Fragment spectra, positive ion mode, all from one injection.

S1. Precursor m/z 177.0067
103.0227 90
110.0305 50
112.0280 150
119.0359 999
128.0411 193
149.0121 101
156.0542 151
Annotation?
Reads as metal adduct ion. This scan alone may not settle the call. (p = 0.82). RT 1.9 min.

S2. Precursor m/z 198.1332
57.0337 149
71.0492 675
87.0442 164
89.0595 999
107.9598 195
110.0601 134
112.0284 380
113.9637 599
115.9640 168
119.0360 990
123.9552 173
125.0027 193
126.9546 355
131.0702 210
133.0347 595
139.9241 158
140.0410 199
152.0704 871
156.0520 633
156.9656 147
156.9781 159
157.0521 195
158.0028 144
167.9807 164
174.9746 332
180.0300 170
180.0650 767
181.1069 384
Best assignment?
Ion formula C7H20NO5+; adduct and structure open. This scan alone may not settle the call. Some main peaks are unassigned, so the spectrum may be mixed. RT 2.0 min.

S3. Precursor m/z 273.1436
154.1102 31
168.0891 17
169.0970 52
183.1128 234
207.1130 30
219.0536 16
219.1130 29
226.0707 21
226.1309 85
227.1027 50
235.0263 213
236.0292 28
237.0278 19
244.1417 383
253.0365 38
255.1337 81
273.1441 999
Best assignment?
Likely formula C12H20N2O5 ([M+H]+, ion C12H21N2O5+). (p = 0.80). RT 2.0 min.
Fragment ions: 273.1441 precursor | 255.1337 C12H19N2O4+ loss of H2O | 227.1027 C10H15N2O4+ loss of C2H6O | 226.1309 C11H18N2O3+• | 219.1130 C12H15N2O2+ loss of 3 H2O | 207.1130 C11H15N2O2+ loss of CH6O3 | 183.1128 C9H15N2O2+ loss of C3H6O3 | 169.0970 C8H13N2O2+

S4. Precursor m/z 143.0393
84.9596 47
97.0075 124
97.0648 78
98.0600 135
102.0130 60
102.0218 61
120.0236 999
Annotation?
Small ions: 98.0600 C5H8NO+, 97.0648 C6H9O+. No confident formula. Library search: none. RT 2.0 min.

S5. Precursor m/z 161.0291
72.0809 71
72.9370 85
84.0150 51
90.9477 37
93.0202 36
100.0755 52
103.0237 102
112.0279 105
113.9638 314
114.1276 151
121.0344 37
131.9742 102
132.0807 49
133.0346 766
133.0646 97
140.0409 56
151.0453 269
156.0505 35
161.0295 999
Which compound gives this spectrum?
Precursor loses CO to 133.0346. No confident formula. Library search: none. RT 2.0 min.

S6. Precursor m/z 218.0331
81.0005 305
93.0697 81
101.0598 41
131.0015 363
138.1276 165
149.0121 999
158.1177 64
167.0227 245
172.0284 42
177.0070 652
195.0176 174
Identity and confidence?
Reads as metal adduct ion. (p = 0.84). RT 2.0 min.

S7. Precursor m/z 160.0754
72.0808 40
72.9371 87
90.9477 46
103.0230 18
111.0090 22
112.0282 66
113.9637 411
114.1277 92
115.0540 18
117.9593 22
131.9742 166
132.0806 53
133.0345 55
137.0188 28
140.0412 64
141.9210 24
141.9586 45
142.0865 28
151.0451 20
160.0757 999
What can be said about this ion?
Tentative composition C10H10NO+. This scan alone may not settle the call. RT 2.0 min.

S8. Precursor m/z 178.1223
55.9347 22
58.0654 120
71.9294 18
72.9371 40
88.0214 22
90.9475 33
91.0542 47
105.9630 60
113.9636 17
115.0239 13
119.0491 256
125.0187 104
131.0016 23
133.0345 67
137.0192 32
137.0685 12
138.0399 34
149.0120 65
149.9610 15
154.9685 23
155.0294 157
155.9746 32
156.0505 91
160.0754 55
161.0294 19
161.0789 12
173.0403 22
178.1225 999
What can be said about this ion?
Tentative composition C11H16NO+. RT 2.0 min.

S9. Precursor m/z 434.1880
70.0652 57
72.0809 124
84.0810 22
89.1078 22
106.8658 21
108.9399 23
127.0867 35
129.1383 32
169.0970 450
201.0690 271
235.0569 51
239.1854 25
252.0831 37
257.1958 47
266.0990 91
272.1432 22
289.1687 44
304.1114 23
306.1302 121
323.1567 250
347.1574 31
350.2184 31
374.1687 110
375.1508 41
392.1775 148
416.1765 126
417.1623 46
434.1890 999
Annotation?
Likely formula C17H31N5O4S2 ([M+H]+, ion C17H32N5O4S2+). This scan alone may not settle the call. (p = 0.80). RT 2.0 min.
Fragment ions: 434.1890 precursor | 417.1623 C17H29N4O4S2+ loss of NH3 | 392.1775 C15H30N5O3S2+ loss of C2H2O | 375.1508 C15H27N4O3S2+ loss of C2H5NO | 374.1687 C15H28N5O2S2+ loss of C2H4O2 | 350.2184 C17H28N5O3+ loss of H4OS2 | 347.1574 C14H27N4O2S2+ loss of C3H5NO2 | 323.1567 C12H27N4O2S2+ | 306.1302 C12H24N3O2S2+ | 289.1687 C12H25N4O2S+ | 272.1432 C12H22N3O2S+ | 266.0990 C9H20N3O2S2+ | 169.0970 C8H13N2O2+ | 129.1383 C7H17N2+ | 127.0867 C6H11N2O+ | 89.1078 C4H13N2+ | 84.0810 C5H10N+ | 72.0809 C4H10N+ | 70.0652 C4H8N+

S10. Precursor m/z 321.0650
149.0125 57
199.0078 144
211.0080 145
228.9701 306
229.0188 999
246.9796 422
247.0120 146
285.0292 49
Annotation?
Probably not a sample metabolite as such: iron adduct ion, FeC15H18N2ONa+. This scan alone may not settle the call. (p = 0.71). RT 2.0 min.

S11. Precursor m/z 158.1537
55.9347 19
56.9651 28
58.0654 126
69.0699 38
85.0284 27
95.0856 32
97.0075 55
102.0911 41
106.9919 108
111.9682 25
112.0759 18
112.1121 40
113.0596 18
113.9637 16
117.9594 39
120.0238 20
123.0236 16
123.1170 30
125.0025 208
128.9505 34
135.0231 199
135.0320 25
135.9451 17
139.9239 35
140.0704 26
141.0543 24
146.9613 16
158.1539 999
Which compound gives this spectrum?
Tentative composition C9H20NO+. This scan alone may not settle the call. RT 2.0 min.

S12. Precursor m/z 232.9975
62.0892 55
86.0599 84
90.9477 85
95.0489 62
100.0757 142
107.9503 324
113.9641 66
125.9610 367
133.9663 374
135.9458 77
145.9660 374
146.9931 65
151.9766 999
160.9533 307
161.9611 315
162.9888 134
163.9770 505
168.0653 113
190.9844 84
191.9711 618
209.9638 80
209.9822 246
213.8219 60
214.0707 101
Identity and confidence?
Reads as inorganic or metal-containing ion. (p = 0.80). RT 2.0 min.

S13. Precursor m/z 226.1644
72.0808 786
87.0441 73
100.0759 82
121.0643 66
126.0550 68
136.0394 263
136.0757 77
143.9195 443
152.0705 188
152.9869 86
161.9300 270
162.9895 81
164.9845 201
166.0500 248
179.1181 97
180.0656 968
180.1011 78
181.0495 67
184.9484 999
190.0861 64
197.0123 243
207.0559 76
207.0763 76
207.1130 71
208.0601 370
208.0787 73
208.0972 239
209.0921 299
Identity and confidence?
Small ions: 72.0808 C4H10N+. No confident formula. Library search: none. RT 2.1 min.

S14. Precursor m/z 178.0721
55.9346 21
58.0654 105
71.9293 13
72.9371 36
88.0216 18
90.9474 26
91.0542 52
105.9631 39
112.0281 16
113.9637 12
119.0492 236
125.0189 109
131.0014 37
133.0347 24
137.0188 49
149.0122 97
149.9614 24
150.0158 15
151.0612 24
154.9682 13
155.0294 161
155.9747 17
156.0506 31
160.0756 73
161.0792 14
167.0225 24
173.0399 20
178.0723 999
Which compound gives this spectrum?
Ion formula C7H8N5O+; adduct and structure open. Possibly formed in the source. RT 2.1 min.

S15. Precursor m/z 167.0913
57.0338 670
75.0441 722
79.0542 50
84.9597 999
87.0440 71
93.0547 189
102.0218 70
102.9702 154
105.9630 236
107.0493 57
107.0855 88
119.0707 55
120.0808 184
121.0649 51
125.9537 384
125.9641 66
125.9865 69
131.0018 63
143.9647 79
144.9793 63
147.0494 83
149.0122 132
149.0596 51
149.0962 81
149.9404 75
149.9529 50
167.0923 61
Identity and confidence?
Small ions: 119.0707 C5H11O3+, 93.0547 C3H9O3+, 75.0441 C3H7O2+. No confident formula. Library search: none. RT 2.1 min.

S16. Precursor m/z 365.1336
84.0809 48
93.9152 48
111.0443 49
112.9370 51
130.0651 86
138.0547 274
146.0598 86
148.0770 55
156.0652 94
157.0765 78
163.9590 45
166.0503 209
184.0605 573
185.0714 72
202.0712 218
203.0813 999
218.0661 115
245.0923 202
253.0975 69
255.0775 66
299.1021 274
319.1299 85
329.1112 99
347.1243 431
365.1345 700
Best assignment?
Tentative composition C17H21N2O7+. (p = 0.73). RT 2.1 min.
Fragment ions: 365.1345 precursor | 347.1243 C17H19N2O6+ loss of H2O | 319.1299 C16H19N2O5+ loss of CH2O2 | 299.1021 C16H15N2O4+ loss of CH6O3 | 253.0975 C15H13N2O2+ | 245.0923 C13H13N2O3+ | 218.0661 C8H12NO6+ | 203.0813 C11H11N2O2+ | 202.0712 C8H12NO5+ | 185.0714 C11H9N2O+ | 184.0605 C8H10NO4+ | 166.0503 C8H8NO3+ | 157.0765 C10H9N2+ | 156.0652 C7H10NO3+ | 146.0598 C9H8NO+ | 138.0547 C7H8NO2+ | 130.0651 C9H8N+ | 111.0443 C6H7O2+ | 84.0809 C5H10N+

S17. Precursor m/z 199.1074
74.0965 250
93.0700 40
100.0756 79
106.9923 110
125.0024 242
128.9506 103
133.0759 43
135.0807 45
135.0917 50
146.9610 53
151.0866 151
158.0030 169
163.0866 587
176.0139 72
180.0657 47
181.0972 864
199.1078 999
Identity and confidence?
Likely formula C9H14N2O3 ([M+H]+, ion C9H15N2O3+). (p = 0.75). RT 2.1 min.
Possible structures for C9H14N2O3 [M+H]+ (probability): 2-Methyl-3-(2',3',4'-trihydroxybutyl)pyrazine, Cc1nccnc1CC(O)C(O)CO, p=0.29 | OCCc1cnc(CCO)c(CO)n1 (in silico), p=0.04 | not listed, p=0.67
Fragment ions: 199.1078 precursor | 181.0972 C9H13N2O2+ loss of H2O | 163.0866 C9H11N2O+ loss of 2 H2O | 151.0866 C8H11N2O+ loss of CH4O2 | 135.0917 C8H11N2+ loss of CH2O2 + H2O | 133.0759 C8H9N2+ loss of CH6O3 | 100.0756 C5H10NO+ loss of C4H5NO2 | 93.0700 C7H9+ | 74.0965 C4H12N+

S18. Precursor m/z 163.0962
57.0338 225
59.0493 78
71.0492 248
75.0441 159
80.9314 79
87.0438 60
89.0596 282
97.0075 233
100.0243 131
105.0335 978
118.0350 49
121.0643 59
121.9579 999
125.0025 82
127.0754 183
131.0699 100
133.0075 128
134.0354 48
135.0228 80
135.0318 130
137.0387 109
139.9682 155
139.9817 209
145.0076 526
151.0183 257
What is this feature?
Tentative composition C7H15O4+. Some main peaks are unassigned, so the spectrum may be mixed. RT 2.1 min.

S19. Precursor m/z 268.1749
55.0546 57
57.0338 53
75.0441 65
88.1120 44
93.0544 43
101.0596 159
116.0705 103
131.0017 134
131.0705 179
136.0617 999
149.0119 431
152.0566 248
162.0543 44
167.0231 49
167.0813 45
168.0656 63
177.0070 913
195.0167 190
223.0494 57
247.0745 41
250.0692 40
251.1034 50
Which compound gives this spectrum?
Tentative composition C11H26NO6+. The call may need more than this one scan. RT 2.1 min.

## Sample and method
Sample origin: Ovis aries
Acquired on: Q Exactive
Study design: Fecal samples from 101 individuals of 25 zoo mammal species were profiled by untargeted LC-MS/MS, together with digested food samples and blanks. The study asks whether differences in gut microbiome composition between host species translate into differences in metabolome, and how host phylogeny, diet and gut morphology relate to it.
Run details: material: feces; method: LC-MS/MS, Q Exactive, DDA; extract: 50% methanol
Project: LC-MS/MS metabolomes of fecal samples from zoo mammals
